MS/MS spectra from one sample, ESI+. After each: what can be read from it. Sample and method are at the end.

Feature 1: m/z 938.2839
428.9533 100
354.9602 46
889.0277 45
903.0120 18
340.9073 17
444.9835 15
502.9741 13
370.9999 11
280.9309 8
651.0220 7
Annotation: Likely siloxane background ion. This scan alone may not settle the call. Confidence 0.93. It comes off at 1213 s.

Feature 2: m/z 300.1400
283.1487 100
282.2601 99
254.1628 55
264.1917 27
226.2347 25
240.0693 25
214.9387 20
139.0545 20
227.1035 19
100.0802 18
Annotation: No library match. No confident formula. It comes off at 1236 s.

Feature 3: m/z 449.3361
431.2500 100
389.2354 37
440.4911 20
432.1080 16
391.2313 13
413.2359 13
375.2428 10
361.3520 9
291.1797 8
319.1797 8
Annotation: Tentative composition C26H45N2O4+. This scan alone may not settle the call. Much of the strong signal is not assigned to this ion. It comes off at 1245 s.

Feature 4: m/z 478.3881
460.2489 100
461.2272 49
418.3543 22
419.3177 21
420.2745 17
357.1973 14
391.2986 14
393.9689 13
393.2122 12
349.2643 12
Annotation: Tentative composition C29H52NO4+. Much of the strong signal is not assigned to this ion. It comes off at 1247 s.

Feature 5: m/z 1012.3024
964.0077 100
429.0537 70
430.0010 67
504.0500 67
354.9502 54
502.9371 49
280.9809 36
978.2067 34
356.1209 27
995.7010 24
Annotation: Likely siloxane background ion. This scan alone may not settle the call. Confidence 0.93. It comes off at 1286 s.

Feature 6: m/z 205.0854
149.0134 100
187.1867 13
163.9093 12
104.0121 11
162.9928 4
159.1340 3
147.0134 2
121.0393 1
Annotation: Tentative composition C12H13O3+. This scan alone may not settle the call. Much of the strong signal is not assigned to this ion. It comes off at 1414 s.

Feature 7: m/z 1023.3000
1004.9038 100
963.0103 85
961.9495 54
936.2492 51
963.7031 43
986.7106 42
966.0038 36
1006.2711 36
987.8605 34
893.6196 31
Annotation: Tentative composition C45H55N2O25+. Another ion of the same compound would help confirm this. It comes off at 1472 s.

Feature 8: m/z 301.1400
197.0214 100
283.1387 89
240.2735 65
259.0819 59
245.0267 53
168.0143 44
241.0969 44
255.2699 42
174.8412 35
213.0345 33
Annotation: The ion is C16H22NaO4+. Another ion of the same compound would help confirm this. It comes off at 1481 s.

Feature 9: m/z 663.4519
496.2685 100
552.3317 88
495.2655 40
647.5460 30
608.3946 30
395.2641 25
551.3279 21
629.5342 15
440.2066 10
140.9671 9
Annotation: Likely Tris(2,4-di-tert-butylphenyl)phosphate, CC(C)(C)c1ccc(OP(=O)(Oc2ccc(C(C)(C)C)cc2C(C)(C)C)Oc2ccc(C(C)(C)C)cc2C(C)(C)C)c(C(C)(C)C)c1 (C42H63O4P, [M+H]+). Much of the strong signal is not assigned to this ion. It comes off at 1496 s.

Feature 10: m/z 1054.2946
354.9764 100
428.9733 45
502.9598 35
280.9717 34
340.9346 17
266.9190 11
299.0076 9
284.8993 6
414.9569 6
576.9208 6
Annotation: Likely siloxane background ion. This scan alone may not settle the call. Confidence 0.93. It comes off at 1499 s.

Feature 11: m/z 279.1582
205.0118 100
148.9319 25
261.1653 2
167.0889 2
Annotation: The ion is C16H23O4+. This scan alone may not settle the call. Much of the strong signal is not assigned to this ion. It comes off at 1535 s.

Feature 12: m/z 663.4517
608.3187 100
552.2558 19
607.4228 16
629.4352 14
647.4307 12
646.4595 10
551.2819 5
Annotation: The ion is C42H64O4P+. This scan alone may not settle the call. Much of the strong signal is not assigned to this ion. It comes off at 1638 s.

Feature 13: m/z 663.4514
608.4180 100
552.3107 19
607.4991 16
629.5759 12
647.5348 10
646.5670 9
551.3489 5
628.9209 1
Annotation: Likely Tris(2,4-di-tert-butylphenyl)phosphate, CC(C)(C)c1ccc(OP(=O)(Oc2ccc(C(C)(C)C)cc2C(C)(C)C)Oc2ccc(C(C)(C)C)cc2C(C)(C)C)c(C(C)(C)C)c1 (C42H63O4P, [M+H]+). Likely class: Organic phosphoric acids and derivatives. This scan alone may not settle the call. Confidence 0.77. It comes off at 1676 s.
Chance of each structure for C42H63O4P [M+H]+: 0.77 Tris(2,4-di-tert-butylphenyl)phosphate, CC(C)(C)c1ccc(OP(=O)(Oc2ccc(C(C)(C)C)cc2C(C)(C)C)Oc2ccc(C(C)(C)C)cc2C(C)(C)C)c(C(C)(C)C)c1 | 0.23 none of these

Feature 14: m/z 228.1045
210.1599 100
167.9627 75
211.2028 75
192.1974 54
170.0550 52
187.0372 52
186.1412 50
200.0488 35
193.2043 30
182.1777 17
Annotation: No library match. No confident formula. It comes off at 1697 s.

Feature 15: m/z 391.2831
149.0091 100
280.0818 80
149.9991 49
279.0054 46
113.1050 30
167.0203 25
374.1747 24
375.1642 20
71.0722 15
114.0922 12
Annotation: Tentative composition C24H39O4+. This scan alone may not settle the call. Much of the strong signal is not assigned to this ion. It comes off at 1702 s.

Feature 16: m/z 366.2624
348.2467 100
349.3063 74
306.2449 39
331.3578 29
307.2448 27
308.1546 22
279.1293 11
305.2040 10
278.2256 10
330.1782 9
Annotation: Tentative composition C21H36NO4+. Much of the strong signal is not assigned to this ion. It comes off at 1715 s.

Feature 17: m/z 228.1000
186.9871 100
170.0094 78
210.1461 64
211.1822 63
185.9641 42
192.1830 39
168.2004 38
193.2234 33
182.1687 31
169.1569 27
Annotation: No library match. No confident formula. It comes off at 1722 s.

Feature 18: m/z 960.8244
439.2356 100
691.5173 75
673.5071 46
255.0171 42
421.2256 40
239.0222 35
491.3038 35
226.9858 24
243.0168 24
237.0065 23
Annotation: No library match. No confident formula. It comes off at 1726 s.

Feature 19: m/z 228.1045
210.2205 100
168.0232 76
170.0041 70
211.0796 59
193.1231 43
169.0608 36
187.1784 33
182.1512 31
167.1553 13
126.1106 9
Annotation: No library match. No confident formula. It comes off at 1737 s.

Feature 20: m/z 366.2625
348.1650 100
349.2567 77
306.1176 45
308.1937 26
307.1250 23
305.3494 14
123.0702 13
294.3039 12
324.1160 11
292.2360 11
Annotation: Tentative composition C21H36NO4+. This scan alone may not settle the call. Much of the strong signal is not assigned to this ion. It comes off at 1767 s.

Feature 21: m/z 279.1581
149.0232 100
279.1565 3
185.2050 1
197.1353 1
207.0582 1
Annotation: Ion C16H23O4+, likely [M+H]+ of C16H22O4; structure open. Confidence 0.83. It comes off at 1771 s.
Chance of each structure for C16H22O4 [M+H]+: 0.26 Dibutyl phthalate, CCCCOC(=O)c1ccccc1C(=O)OCCCC | 0.06 Octyl hydrogen phthalate, CCCCCCCCOC(=O)c1ccccc1C(=O)O | 0.06 Diisobutyl phthalate, CC(C)COC(=O)c1ccccc1C(=O)OCC(C)C | 0.62 none of these
Peak formulas, by exact mass: 149.0232 C8H5O3+ | 279.1565 precursor

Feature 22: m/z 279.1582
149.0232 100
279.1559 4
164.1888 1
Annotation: Ion C16H23O4+, likely [M+H]+ of C16H22O4; structure open. Likely class: Benzene and substituted derivatives. This scan alone may not settle the call. Confidence 0.72. It comes off at 1823 s.
Chance of each structure for C16H22O4 [M+H]+: 0.25 Dibutyl phthalate, CCCCOC(=O)c1ccccc1C(=O)OCCCC | 0.06 Diisobutyl phthalate, CC(C)COC(=O)c1ccccc1C(=O)OCC(C)C | 0.06 Octyl hydrogen phthalate, CCCCCCCCOC(=O)c1ccccc1C(=O)O | 0.63 none of these
Peak formulas, by exact mass: 149.0232 C8H5O3+ | 279.1559 precursor

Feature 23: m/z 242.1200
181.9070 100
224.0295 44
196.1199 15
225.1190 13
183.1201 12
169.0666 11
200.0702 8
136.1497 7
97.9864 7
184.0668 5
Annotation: Tentative composition C12H20NO2S+. This scan alone may not settle the call. Much of the strong signal is not assigned to this ion. It comes off at 1853 s.

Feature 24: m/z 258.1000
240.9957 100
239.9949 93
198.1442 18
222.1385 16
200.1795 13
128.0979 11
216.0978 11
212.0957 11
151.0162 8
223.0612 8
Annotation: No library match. No confident formula. Precursor loses CH2O2 to 212.0957. It comes off at 1911 s.

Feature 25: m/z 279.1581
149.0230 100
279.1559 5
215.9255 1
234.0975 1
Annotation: Ion C16H23O4+, likely [M+H]+ of C16H22O4; structure open. Likely class: Benzene and substituted derivatives. Confidence 0.84. It comes off at 1957 s.
Chance of each structure for C16H22O4 [M+H]+: 0.26 Dibutyl phthalate, CCCCOC(=O)c1ccccc1C(=O)OCCCC | 0.06 Octyl hydrogen phthalate, CCCCCCCCOC(=O)c1ccccc1C(=O)O | 0.06 Diisobutyl phthalate, CC(C)COC(=O)c1ccccc1C(=O)OCC(C)C | 0.62 none of these
Peak formulas, by exact mass: 149.0230 C8H5O3+ | 279.1559 precursor

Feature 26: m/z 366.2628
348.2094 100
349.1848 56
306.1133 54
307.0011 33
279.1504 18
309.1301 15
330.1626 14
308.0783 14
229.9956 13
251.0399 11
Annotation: Tentative composition C21H36NO4+. This scan alone may not settle the call. Much of the strong signal is not assigned to this ion. It comes off at 1981 s.

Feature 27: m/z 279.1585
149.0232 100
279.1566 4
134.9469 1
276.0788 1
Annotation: Ion C16H23O4+, likely [M+H]+ of C16H22O4; structure open. Likely class: Benzene and substituted derivatives. Confidence 0.84. It comes off at 1997 s.
Chance of each structure for C16H22O4 [M+H]+: 0.26 Dibutyl phthalate, CCCCOC(=O)c1ccccc1C(=O)OCCCC | 0.06 Octyl hydrogen phthalate, CCCCCCCCOC(=O)c1ccccc1C(=O)O | 0.06 Diisobutyl phthalate, CC(C)COC(=O)c1ccccc1C(=O)OCC(C)C | 0.62 none of these
Peak formulas, by exact mass: 149.0232 C8H5O3+ | 279.1566 precursor

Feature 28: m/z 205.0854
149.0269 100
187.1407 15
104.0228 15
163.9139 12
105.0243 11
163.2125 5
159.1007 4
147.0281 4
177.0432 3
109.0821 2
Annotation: Tentative composition C12H13O3+. Much of the strong signal is not assigned to this ion. It comes off at 2037 s.

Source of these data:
MS platform: LTQ Velos ETD
Method: LC-MS/MS lipidomics, positive mode
Run type: blank
Data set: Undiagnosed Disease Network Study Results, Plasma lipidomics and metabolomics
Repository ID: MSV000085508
